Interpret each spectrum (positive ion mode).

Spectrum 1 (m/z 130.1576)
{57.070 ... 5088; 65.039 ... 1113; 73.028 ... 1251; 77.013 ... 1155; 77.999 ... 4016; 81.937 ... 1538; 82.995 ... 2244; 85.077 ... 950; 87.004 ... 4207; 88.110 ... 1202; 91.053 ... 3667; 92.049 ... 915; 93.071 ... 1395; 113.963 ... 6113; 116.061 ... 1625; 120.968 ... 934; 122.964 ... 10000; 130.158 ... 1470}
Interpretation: The ion is C8H20N+. A better scan would help confirm this. Some main peaks are unassigned, so the spectrum may be mixed. Retention 15.5 min.

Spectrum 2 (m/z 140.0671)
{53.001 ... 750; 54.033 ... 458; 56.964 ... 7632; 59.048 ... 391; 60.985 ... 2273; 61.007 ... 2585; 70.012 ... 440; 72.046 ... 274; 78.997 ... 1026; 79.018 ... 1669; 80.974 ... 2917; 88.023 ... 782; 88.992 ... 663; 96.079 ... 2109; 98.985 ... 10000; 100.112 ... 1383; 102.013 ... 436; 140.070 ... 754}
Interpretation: Precursor loses CO2 to 96.079. No formula scored well. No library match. Retention 15.3 min.

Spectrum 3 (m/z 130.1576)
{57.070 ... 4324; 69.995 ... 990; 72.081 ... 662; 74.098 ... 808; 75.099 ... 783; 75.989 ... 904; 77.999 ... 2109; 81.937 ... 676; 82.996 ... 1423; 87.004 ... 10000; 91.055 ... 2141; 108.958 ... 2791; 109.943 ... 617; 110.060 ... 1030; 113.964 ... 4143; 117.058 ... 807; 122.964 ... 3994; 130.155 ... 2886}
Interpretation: Ion formula probably C8H20N+. Some main peaks are unassigned, so the spectrum may be mixed. Retention 15.8 min.

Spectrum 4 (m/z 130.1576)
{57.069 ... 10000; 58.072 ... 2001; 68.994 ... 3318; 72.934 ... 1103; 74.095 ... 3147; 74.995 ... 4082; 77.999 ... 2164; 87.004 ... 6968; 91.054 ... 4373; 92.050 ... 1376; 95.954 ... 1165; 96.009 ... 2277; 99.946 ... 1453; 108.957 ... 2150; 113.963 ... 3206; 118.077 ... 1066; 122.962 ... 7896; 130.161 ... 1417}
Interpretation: Ion formula probably C8H20N+. Some main peaks are unassigned, so the spectrum may be mixed. Retention 15.5 min.

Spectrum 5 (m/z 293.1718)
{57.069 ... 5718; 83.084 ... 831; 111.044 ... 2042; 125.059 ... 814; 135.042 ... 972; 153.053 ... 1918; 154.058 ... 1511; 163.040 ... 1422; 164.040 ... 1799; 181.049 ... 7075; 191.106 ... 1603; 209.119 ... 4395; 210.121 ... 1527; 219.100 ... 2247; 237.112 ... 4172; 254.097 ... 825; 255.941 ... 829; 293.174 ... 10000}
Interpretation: Ion formula probably C17H25O4+. A better scan would help confirm this. Retention 15.3 min.
Fragment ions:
- 57.069 C4H9+
- 111.044 C6H7O2+ (loss of C11H18O2)
- 125.059 C7H9O2+ (loss of C10H16O2)
- 163.040 C9H7O3+ (loss of C8H18O)
- 181.049 C9H9O4+ (loss of C8H16)
- 191.106 C12H15O2+ (loss of C5H10O2)
- 237.112 C13H17O4+ (loss of C4H8)
- 293.174 C17H25O4+ precursor

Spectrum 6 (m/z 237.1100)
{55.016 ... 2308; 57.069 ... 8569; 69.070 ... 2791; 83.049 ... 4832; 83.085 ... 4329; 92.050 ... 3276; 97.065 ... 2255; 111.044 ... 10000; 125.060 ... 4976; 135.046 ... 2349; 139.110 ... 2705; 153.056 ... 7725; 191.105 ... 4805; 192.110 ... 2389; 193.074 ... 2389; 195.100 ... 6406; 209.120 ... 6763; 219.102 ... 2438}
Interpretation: The ion is C13H17O4+. Retention 15.4 min.

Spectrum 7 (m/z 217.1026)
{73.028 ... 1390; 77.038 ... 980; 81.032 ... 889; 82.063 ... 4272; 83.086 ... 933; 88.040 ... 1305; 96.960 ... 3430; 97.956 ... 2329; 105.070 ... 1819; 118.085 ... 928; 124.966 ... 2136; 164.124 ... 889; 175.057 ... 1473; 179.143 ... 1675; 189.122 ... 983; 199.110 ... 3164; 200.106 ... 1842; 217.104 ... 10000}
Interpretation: Precursor loses C3H6 to 175.057. Fragments with one fitting formula: 105.070 C8H9+, 88.040 C3H6NO2+, 83.086 C6H11+, 77.038 C6H5+. No formula scored well. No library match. Retention 15.3 min.

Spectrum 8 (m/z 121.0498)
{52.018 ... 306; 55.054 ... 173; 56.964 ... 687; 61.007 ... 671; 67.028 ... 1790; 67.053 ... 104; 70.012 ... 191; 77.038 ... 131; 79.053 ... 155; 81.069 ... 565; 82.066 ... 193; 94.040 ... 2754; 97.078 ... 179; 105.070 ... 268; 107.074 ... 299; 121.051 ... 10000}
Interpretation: Tentatively Purine, c1ncc2nc[nH]c2n1 (C5H4N4, [M+H]+). Retention 15.4 min.
Fragment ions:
- 52.018 C3H2N+ (loss of C2H3N3)
- 67.028 C3H3N2+ (loss of C2H2N2)
- 94.040 C4H4N3+ (loss of HCN)
- 121.051 C5H5N4+ precursor
Ranked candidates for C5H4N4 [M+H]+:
- Purine, c1ncc2nc[nH]c2n1 68%
- 2,4,7,8-tetrazabicyclo[4.2.1]nona-1(8),2,4,6(9)-tetraene, C1=NC=Nc2cc1[nH]n2 3%
- none of these 29%

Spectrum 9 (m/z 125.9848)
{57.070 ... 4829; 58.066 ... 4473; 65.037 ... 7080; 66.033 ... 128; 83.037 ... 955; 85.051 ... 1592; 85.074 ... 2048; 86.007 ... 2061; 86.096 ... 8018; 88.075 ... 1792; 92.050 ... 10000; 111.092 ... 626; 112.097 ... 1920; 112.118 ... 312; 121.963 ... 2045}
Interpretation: No formula scored well. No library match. Retention 15.6 min.

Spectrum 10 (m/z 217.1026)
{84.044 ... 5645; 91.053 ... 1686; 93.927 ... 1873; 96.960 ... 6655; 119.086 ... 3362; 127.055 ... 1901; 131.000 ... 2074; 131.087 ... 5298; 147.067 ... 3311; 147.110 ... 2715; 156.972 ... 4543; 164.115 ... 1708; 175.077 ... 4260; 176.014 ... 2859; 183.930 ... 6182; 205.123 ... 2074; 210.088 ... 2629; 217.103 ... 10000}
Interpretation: Fragments with one fitting formula: 91.053 C7H7+. No formula scored well. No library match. Retention 15.6 min.

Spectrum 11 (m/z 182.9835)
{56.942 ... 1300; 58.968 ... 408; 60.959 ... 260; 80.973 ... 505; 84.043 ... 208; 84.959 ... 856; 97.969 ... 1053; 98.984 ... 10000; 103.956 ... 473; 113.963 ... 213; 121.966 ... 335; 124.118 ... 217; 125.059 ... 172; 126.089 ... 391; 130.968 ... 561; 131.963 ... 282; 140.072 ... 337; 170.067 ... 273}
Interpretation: Reads as inorganic or metal-containing ion. Retention 15.2 min.

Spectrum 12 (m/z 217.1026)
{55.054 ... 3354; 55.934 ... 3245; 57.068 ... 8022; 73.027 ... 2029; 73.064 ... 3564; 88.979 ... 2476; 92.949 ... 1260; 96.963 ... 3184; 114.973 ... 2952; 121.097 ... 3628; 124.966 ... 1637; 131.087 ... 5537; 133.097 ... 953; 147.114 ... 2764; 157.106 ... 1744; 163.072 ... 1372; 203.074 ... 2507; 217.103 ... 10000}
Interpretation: Precursor loses 3 H2O to 163.072. Fragments with one fitting formula: 55.054 C4H7+. No formula scored well. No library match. Retention 15.7 min.

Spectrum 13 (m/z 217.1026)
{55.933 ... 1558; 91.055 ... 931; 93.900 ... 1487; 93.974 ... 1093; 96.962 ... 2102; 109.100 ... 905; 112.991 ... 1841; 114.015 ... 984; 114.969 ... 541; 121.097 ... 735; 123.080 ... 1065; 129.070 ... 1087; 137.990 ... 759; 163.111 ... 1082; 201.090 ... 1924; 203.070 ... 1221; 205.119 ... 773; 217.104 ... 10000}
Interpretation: Fragments with one fitting formula: 129.070 C10H9+. No formula scored well. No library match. Retention 15.7 min.

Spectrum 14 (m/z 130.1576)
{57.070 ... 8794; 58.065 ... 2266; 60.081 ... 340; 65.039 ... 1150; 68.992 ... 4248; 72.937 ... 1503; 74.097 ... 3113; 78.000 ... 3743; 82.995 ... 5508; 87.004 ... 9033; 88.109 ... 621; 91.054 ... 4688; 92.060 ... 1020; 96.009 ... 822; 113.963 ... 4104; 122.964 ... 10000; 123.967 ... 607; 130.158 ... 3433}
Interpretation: Ion formula probably C8H20N+. Some main peaks are unassigned, so the spectrum may be mixed. Retention 15.4 min.

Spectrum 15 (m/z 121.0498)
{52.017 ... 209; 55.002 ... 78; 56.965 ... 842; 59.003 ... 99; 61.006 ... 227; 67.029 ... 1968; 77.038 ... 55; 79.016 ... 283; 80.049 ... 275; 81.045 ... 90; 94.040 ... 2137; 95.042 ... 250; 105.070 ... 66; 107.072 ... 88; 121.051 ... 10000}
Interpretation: Likely Purine, c1ncc2nc[nH]c2n1 (C5H4N4, [M+H]+). Retention 15.6 min.
Fragment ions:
- 52.017 C3H2N+ (loss of C2H3N3)
- 67.029 C3H3N2+ (loss of C2H2N2)
- 79.016 C3HN3+•
- 81.045 C4H5N2+ (loss of CN2)
- 94.040 C4H4N3+ (loss of HCN)
- 121.051 C5H5N4+ precursor
Ranked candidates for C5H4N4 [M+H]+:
- Purine, c1ncc2nc[nH]c2n1 70%
- 2,4,7,8-tetrazabicyclo[4.2.1]nona-1(8),2,4,6(9)-tetraene, C1=NC=Nc2cc1[nH]n2 3%
- none of these 27%

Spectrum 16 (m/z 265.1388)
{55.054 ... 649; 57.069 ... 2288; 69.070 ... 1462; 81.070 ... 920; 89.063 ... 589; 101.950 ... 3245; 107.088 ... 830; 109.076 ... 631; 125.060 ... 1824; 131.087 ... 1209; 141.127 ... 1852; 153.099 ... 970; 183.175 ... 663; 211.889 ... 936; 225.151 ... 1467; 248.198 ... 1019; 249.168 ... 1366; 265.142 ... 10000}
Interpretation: Ion formula probably C13H22NaO4+. Retention 15.6 min.

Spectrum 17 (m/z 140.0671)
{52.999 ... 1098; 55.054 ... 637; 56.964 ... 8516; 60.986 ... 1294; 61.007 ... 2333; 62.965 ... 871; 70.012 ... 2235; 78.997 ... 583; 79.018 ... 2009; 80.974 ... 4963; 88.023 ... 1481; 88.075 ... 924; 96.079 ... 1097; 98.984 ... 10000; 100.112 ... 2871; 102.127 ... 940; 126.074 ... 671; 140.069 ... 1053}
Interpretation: Ion formula probably C5H11NNaO2+. The call may need more than this one scan. Some main peaks are unassigned, so the spectrum may be mixed. Retention 15.7 min.

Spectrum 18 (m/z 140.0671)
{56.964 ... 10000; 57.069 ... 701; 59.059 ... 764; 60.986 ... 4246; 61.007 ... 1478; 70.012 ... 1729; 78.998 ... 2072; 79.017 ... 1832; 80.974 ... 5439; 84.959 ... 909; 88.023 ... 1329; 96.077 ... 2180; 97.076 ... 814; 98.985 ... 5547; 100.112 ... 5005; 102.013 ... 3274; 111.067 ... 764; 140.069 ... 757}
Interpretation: Ion formula probably C5H11NNaO2+. The call may need more than this one scan. Some main peaks are unassigned, so the spectrum may be mixed. Retention 15.4 min.

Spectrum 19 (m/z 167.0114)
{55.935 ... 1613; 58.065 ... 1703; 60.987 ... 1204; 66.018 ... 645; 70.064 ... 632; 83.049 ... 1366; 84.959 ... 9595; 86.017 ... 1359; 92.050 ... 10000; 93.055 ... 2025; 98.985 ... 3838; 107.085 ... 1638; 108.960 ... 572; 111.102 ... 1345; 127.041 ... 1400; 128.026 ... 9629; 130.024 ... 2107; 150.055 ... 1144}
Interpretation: Fragments with one fitting formula: 83.049 C5H7O+. No formula scored well. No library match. Retention 15.5 min.

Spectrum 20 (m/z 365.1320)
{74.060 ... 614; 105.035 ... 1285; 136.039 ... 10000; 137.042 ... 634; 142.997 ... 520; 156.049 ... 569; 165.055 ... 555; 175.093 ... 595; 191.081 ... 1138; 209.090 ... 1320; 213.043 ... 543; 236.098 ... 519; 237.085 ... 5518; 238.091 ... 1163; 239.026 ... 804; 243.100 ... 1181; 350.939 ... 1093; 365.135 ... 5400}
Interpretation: Ion formula probably C17H21N2O7+. Retention 15.5 min.
Fragment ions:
- 74.060 C3H8NO+
- 136.039 C7H6NO2+
- 142.997 C5H3O5+
- 165.055 C9H9O3+
- 191.081 C10H11N2O2+ (loss of C7H10O5)
- 365.135 C17H21N2O7+ precursor
Ranked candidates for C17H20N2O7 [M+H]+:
- CC1CCC(=O)OC(C)C(NC(=O)c2cccc(NC=O)c2O)C(=O)O1 20%
- none of these 80%

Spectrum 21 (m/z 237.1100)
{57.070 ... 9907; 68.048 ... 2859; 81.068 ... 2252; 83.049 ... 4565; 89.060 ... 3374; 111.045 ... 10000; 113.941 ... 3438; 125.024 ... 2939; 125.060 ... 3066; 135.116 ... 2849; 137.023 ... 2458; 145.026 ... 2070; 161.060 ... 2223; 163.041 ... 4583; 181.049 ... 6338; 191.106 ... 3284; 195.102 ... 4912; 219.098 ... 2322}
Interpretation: The ion is C13H17O4+. Retention 15.3 min.
Fragment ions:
- 57.070 C4H9+ (loss of C9H8O4)
- 83.049 C5H7O+ (loss of C8H10O3)
- 89.060 C4H9O2+ (loss of C9H8O2)
- 125.024 C6H5O3+ (loss of C7H12O)
- 125.060 C7H9O2+ (loss of C6H8O2)
- 135.116 C10H15+ (loss of C3H2O4)
- 137.023 C7H5O3+ (loss of C6H12O)
- 161.060 C10H9O2+ (loss of C3H8O2)
- 181.049 C9H9O4+ (loss of C4H8)
- 191.106 C12H15O2+ (loss of CH2O2)
- 195.102 C11H15O3+ (loss of C2H2O)
Ranked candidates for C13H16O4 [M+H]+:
- COc1cc2c(cc1OC)C(=O)CC(C)(C)O2 18%
- none of these 82%

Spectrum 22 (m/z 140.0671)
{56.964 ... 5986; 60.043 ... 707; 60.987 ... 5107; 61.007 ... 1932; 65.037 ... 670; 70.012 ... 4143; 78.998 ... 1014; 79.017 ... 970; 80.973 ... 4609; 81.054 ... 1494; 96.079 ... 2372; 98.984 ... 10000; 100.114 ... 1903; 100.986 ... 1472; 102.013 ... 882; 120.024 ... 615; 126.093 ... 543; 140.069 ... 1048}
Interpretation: Ion formula probably C5H11NNaO2+. The call may need more than this one scan. Some main peaks are unassigned, so the spectrum may be mixed. Retention 15.3 min.

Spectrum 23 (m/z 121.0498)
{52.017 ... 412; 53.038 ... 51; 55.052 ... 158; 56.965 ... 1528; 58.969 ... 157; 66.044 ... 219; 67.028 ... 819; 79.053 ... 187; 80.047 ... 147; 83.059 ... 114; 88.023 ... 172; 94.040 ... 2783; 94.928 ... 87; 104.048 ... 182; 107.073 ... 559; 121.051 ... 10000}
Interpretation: Tentatively Purine, c1ncc2nc[nH]c2n1 (C5H4N4, [M+H]+). Retention 15.9 min.
Fragment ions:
- 52.017 C3H2N+ (loss of C2H3N3)
- 67.028 C3H3N2+ (loss of C2H2N2)
- 94.040 C4H4N3+ (loss of HCN)
- 121.051 C5H5N4+ precursor
Ranked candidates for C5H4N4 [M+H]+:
- Purine, c1ncc2nc[nH]c2n1 69%
- 2,4,7,8-tetrazabicyclo[4.2.1]nona-1(8),2,4,6(9)-tetraene, C1=NC=Nc2cc1[nH]n2 3%
- none of these 28%

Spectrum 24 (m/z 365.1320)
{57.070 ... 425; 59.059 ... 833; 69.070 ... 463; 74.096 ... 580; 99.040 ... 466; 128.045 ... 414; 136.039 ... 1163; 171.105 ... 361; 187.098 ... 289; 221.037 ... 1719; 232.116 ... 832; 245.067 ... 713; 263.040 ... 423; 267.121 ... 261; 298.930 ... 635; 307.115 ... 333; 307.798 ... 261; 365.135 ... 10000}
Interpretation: Fragments with one fitting formula: 74.096 C4H12N+, 69.070 C5H9+, 57.070 C4H9+. No formula scored well. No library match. Retention 15.4 min.

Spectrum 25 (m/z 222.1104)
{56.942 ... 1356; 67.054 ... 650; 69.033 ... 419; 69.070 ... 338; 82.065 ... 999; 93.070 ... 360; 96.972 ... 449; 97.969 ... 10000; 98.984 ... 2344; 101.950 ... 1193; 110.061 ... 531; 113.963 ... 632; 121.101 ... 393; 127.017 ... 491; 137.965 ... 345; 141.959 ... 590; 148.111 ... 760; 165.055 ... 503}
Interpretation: Ion formula probably C12H16NO3+. The call may need more than this one scan. Some main peaks are unassigned, so the spectrum may be mixed. Retention 15.3 min.

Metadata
Sample origin: Streptomyces sp.
Sample: material: culture broth; strain: CBMAI 2043; medium: GYM
Project: Endophytic Streptomyces sp. CBMAI 2043
